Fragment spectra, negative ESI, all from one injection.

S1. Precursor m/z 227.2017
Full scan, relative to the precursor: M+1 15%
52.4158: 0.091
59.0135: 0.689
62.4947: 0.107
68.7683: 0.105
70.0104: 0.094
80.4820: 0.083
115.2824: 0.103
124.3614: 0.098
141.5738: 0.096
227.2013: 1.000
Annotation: The ion is C14H27O2-. A better scan would help confirm this. RT 22.9 min. CE 35.

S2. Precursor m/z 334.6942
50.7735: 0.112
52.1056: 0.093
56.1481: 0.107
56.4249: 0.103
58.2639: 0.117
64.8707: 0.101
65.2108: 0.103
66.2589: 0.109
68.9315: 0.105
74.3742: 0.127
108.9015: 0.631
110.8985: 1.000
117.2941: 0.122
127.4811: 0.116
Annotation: Likely inorganic or metal-containing ion. A better scan would help confirm this. (p = 0.78). RT 22.9 min. CE 35.

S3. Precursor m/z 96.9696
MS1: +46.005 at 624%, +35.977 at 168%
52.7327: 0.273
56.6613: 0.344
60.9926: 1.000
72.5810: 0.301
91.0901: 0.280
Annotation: Best ion formula, uncertain: CH2ClO3-. A better scan would help confirm this. Some main peaks are unassigned, so the spectrum may be mixed. RT 22.9 min. CE 35.

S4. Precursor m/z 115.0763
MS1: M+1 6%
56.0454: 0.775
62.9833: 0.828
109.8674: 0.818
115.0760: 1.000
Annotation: Best ion formula, uncertain: C6H11O2-. A better scan would help confirm this. Some main peaks are unassigned, so the spectrum may be mixed. RT 22.9 min. CE 35.

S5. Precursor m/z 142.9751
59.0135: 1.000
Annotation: Best ion formula, uncertain: C2H4ClO5-. Another ion of the same compound would help confirm this. (p = 0.68) The spectrum may be mixed. RT 22.9 min. CE 35.

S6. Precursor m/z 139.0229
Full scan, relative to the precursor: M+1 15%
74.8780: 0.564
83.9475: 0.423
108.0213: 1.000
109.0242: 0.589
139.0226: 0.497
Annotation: The ion is C6H4NO3-. The selected precursor is its M+1 isotope peak. RT 22.8 min. CE 35.

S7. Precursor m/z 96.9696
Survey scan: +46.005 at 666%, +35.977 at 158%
60.9927: 1.000 (CHO3- (HCl lost))
66.8222: 0.201
70.6757: 0.207
83.9751: 0.198
89.5648: 0.199
Annotation: Best ion formula, uncertain: CH2ClO3-. A better scan would help confirm this. (p = 0.77). RT 23.0 min. CE 35.
Candidates, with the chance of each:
  Carbonic acid, O=C(O)O as [M+Cl]-: 20%
  chloromethanetriol, OC(O)(O)Cl as [M-H]-: 6%
  none of these: 74%

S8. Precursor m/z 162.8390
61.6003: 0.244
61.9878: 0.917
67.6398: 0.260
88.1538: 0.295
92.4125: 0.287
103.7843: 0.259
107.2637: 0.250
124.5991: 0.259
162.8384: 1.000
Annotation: Likely inorganic or metal-containing ion. A better scan would help confirm this. (p = 0.78). RT 22.8 min. CE 35.

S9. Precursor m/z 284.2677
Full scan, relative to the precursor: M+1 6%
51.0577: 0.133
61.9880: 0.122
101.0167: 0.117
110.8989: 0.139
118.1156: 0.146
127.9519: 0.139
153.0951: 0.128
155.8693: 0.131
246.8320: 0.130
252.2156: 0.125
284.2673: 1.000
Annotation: Best ion formula, uncertain: C18H35O2-. The selected precursor is its M+1 isotope peak. RT 23.0 min. CE 35.

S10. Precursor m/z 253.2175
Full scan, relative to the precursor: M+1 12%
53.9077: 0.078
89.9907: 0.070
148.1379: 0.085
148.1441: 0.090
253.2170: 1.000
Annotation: Best ion formula, uncertain: C16H29O2-. A better scan would help confirm this. RT 23.0 min. CE 35.

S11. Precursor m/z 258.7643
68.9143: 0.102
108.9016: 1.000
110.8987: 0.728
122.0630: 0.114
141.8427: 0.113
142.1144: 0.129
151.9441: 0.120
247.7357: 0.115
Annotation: Likely inorganic or metal-containing ion. A better scan would help confirm this. (p = 0.78). RT 22.9 min. CE 35.

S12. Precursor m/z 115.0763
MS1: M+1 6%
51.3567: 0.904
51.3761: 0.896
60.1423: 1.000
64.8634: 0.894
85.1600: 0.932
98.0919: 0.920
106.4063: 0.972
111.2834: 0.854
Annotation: Best ion formula, uncertain: C6H11O2-. A better scan would help confirm this. Some main peaks are unassigned, so the spectrum may be mixed. RT 22.8 min. CE 35.

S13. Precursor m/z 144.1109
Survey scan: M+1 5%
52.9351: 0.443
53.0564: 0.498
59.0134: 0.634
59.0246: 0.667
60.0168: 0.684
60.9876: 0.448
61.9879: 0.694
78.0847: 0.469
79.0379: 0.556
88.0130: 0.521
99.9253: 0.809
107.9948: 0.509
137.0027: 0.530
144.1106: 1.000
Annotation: Best ion formula, uncertain: C8H15O2-. The selected precursor is its M+1 isotope peak. RT 22.9 min. CE 35.

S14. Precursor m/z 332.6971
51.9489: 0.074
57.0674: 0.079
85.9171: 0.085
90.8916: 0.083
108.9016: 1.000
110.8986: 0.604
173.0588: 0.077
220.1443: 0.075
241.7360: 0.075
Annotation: Likely inorganic or metal-containing ion. (p = 0.65). RT 23.0 min. CE 35.

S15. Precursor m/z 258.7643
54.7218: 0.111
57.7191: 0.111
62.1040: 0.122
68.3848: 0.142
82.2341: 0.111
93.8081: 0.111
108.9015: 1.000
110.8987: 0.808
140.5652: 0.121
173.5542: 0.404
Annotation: Likely inorganic or metal-containing ion. A better scan would help confirm this. (p = 0.78). RT 22.8 min. CE 35.

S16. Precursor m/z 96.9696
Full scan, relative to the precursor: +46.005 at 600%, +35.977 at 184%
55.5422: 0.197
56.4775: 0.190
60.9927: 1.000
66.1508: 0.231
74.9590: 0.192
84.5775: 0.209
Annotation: Best ion formula, uncertain: CH2ClO3-. A better scan would help confirm this. Some main peaks are unassigned, so the spectrum may be mixed. RT 22.8 min. CE 35.

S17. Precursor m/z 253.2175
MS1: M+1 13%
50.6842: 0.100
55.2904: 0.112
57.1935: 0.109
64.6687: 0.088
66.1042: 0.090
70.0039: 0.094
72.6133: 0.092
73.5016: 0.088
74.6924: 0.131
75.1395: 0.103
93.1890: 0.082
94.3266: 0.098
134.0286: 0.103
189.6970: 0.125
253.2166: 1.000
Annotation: Best ion formula, uncertain: C16H29O2-. A better scan would help confirm this. RT 22.9 min. CE 35.

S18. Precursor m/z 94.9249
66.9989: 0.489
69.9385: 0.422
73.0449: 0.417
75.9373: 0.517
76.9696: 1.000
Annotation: Likely inorganic or metal-containing ion. (p = 0.65). RT 22.7 min. CE 35.

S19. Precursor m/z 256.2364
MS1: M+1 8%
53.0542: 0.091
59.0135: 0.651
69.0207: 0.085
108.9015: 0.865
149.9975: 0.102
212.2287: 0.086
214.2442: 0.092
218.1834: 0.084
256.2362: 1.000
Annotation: The ion is C16H31O2-. The selected precursor is its M+1 isotope peak. RT 22.7 min. CE 35.

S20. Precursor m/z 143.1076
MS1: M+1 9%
59.0135: 1.000 (C2H3O2- (C6H12 lost))
119.6437: 0.020
143.1073: 0.354 (C8H15O2- (precursor))
Annotation: C8H15O2-; most likely C8H16O2 as [M-H]-. No structure assigned. A better scan would help confirm this. (p = 0.73). RT 22.8 min. CE 35.
Candidates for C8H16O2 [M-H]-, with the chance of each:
  Hexyl acetate, CCCCCCOC(C)=O: 22%
  none of these: 78%

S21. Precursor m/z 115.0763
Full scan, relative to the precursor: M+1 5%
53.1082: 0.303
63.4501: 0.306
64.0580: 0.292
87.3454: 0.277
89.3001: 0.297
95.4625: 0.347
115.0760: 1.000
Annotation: Best ion formula, uncertain: C6H11O2-. A better scan would help confirm this. Some main peaks are unassigned, so the spectrum may be mixed. RT 23.0 min. CE 35.

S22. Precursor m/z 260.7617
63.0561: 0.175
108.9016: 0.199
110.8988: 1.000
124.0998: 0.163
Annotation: Likely inorganic or metal-containing ion. (p = 0.80). RT 22.9 min. CE 35.

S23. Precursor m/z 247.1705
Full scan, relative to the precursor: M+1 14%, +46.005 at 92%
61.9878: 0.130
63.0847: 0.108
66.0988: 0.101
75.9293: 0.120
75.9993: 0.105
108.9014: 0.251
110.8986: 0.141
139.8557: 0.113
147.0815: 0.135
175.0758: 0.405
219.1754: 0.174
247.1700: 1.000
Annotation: Best ion formula, uncertain: C16H23O2-. RT 22.9 min. CE 35.

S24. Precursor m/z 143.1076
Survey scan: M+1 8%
59.0135: 1.000 (C2H3O2- (C6H12 lost))
143.1073: 0.320 (C8H15O2- (precursor))
Annotation: C8H15O2-; most likely C8H16O2 as [M-H]-. No structure assigned. (p = 0.74). RT 22.9 min. CE 35.
Candidates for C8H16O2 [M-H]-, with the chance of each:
  Hexyl acetate, CCCCCCOC(C)=O: 25%
  none of these: 75%

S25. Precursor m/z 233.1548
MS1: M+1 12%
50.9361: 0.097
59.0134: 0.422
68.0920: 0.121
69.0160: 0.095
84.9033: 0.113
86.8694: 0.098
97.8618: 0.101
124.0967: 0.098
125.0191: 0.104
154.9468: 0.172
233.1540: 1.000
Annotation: Best ion formula, uncertain: C15H21O2-. RT 22.9 min. CE 35.

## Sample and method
Organism: Vibrio cholerae
Acquired on: Thermo Fusion Orbitrap
Method: hilic neg
Strain: N16961 background
Material: bacterial cells
Run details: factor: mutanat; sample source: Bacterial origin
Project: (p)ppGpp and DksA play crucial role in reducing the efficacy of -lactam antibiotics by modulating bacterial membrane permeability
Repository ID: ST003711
